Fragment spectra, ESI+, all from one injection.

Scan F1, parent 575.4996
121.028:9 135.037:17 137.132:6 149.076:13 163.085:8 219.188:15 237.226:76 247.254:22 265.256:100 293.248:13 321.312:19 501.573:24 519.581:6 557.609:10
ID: Tentative composition C37H67O4+. A better scan would help confirm this. Some main peaks are unassigned, so the spectrum may be mixed. tR 53.3 min.

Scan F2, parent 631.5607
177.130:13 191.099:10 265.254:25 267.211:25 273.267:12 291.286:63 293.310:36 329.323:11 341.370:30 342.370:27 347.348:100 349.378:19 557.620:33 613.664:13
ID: Ion formula C41H75O4+; adduct and structure open. A better scan would help confirm this. Some main peaks are unassigned, so the spectrum may be mixed. tR 53.3 min.

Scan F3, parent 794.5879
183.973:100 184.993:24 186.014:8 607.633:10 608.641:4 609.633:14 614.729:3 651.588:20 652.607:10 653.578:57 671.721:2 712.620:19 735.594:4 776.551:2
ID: Tentative composition C42H85NO10P+. A better scan would help confirm this. tR 53.4 min.

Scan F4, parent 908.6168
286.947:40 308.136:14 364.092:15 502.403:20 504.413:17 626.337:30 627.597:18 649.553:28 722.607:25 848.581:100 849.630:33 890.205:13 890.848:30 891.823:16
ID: Tentative composition C47H91NO13P+. A better scan would help confirm this. tR 53.4 min.

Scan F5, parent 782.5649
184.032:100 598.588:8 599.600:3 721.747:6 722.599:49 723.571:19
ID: Tentative composition C44H81NO8P+. A better scan would help confirm this. tR 53.5 min.

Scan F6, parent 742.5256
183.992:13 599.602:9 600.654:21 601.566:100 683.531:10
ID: Ion formula C41H75NO8P+; adduct and structure open. The selected precursor is its M+2 isotope peak. tR 53.5 min.

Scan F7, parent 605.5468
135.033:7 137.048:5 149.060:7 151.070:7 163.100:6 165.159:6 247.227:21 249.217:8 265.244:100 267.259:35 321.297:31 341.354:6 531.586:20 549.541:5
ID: Ion formula C39H73O4+; adduct and structure open. A better scan would help confirm this. tR 53.6 min.

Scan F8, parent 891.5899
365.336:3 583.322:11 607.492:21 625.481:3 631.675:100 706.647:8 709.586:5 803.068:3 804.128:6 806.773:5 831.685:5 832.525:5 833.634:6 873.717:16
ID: Tentative composition C47H88O13P+. Another ion of the same compound would help confirm this. tR 53.6 min.

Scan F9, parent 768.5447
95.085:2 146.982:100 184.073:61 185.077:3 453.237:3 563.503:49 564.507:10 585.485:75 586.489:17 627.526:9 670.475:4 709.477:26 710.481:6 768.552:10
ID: Tentative composition C41H80NNaO8P+. tR 53.7 min.

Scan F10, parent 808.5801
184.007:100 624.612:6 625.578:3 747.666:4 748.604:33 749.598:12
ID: Tentative composition C46H83NO8P+. A better scan would help confirm this. tR 53.9 min.

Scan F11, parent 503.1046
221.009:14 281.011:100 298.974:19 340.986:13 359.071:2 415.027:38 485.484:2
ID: Reads as siloxane background ion. A better scan would help confirm this. tR 53.9 min.

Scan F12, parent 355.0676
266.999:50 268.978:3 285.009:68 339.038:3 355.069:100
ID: Reads as siloxane background ion. tR 53.9 min.

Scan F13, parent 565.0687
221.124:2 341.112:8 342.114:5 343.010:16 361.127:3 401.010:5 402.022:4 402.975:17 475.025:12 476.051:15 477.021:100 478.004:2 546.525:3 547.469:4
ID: Reads as siloxane background ion. A better scan would help confirm this. tR 54.0 min.

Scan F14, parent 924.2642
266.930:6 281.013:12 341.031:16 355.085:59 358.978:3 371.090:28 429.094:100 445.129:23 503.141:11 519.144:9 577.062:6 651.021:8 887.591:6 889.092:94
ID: Reads as siloxane background ion. A better scan would help confirm this. tR 54.2 min.

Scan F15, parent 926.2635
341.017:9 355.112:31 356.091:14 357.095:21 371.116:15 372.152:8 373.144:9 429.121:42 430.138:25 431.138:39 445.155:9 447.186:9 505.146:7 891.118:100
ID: Reads as siloxane background ion. A better scan would help confirm this. tR 54.2 min.

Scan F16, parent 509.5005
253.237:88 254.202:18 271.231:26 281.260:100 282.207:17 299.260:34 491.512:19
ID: Ion formula C32H65N2O2+; adduct and structure open. A better scan would help confirm this. Some main peaks are unassigned, so the spectrum may be mixed. tR 54.2 min.

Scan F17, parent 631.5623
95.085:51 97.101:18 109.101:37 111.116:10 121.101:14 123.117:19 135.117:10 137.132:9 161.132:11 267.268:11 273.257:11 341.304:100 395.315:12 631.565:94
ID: Ion C41H75O4+, likely [M+H-H2O]+ of C41H76O5; structure open. tR 54.3 min.

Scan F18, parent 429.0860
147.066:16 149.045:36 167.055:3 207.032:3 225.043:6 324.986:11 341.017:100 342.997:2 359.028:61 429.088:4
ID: Reads as siloxane background ion. tR 54.3 min.

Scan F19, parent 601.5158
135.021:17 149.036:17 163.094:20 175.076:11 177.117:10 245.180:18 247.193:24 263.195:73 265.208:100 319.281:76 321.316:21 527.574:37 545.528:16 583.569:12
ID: Tentative composition C39H69O4+. A better scan would help confirm this. Some main peaks are unassigned, so the spectrum may be mixed. tR 54.4 min.

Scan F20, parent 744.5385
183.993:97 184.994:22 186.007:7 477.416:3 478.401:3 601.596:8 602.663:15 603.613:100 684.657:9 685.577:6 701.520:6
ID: Tentative composition C41H77NO8P+. The selected precursor is its M+2 isotope peak. tR 54.4 min.

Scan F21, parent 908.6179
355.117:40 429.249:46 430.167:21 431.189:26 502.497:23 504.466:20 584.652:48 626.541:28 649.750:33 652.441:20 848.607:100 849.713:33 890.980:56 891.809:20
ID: Tentative composition C47H91NO13P+. A better scan would help confirm this. tR 54.5 min.

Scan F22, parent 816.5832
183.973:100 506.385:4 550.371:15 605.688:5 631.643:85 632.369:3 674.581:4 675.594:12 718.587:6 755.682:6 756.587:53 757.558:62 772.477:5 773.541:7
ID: Tentative composition C46H84NNaO7P+. Another ion of the same compound would help confirm this. tR 54.5 min.

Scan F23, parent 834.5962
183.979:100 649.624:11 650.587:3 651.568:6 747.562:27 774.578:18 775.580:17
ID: Losses from the precursor: C2H4O2 to 774.578. Tentatively the lipid PC 40:6 (C48H84NO8P, [M+H]+). A better scan would help confirm this. tR 54.5 min.

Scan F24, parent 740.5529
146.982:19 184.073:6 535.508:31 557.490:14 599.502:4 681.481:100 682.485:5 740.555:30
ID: Losses from the precursor: C3H9N to 681.481. Tentatively the lipid PC O-32:1 (C40H80NO7P, [M+Na]+). tR 54.5 min.

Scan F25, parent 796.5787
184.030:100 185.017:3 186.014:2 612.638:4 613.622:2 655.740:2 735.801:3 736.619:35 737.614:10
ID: Tentative composition C45H83NO8P+. tR 54.5 min.

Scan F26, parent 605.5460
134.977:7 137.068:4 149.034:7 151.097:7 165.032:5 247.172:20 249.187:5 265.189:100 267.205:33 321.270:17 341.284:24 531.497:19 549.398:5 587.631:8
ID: Ion formula C39H73O4+; adduct and structure open. A better scan would help confirm this. tR 54.6 min.

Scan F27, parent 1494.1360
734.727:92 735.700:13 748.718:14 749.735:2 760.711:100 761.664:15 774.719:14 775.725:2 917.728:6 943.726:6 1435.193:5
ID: Tentative composition C80H164N2NaO16P2+. Another ion of the same compound would help confirm this. Some main peaks are unassigned, so the spectrum may be mixed. tR 54.9 min.

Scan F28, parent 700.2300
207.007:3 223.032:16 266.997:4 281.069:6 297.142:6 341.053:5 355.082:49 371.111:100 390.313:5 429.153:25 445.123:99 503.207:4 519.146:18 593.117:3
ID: Reads as siloxane background ion. A better scan would help confirm this. tR 54.9 min.

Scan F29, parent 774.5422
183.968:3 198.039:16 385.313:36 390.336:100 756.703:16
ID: Tentative composition C45H77NO7P+. A better scan would help confirm this. tR 55.3 min.

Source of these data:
Sample origin: Homo sapiens
MS platform: LTQ Orbitrap Velos
Study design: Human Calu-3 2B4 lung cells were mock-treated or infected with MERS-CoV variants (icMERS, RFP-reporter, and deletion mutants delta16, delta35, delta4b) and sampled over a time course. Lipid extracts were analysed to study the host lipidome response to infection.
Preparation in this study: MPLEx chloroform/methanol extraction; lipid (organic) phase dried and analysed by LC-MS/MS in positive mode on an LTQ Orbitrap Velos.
Method: lipidomics, positive mode
Material: Calu-3 2B4 cells
Treatment: mock infection
Time: 24 hours
Dataset: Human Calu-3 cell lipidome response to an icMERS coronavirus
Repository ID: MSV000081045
